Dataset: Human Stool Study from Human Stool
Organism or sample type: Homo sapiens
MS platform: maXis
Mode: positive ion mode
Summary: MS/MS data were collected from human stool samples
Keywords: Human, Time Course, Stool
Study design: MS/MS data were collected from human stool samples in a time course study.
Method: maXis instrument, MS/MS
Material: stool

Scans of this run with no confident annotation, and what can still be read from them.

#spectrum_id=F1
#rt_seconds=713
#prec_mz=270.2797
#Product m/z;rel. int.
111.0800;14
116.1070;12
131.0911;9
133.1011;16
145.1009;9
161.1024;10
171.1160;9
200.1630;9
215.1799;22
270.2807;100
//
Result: Best ion formula, uncertain: C17H36NO+. This spectrum alone may not be enough to confirm it.

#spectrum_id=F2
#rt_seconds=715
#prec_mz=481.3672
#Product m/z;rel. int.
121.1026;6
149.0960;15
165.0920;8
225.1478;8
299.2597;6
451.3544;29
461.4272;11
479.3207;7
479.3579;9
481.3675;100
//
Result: Precursor loses CH2O to 451.3544. Small ions: 165.0920 C10H13O2+.

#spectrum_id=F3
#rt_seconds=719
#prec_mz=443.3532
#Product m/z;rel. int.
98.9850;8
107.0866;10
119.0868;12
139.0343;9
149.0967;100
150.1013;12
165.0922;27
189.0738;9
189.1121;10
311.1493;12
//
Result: Best ion formula, uncertain: C29H47O3+.
Ranked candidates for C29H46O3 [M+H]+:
7-Oxocholesteryl acetate, CC(=O)OC1CCC2(C)C(=CC(=O)C3C2CCC2(C)C(C(C)CCCC(C)C)CCC32)C1, p=25%
something else, p=75%
Assigned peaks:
165.0922 C10H13O2+
149.0967 C10H13O+
107.0866 C8H11+
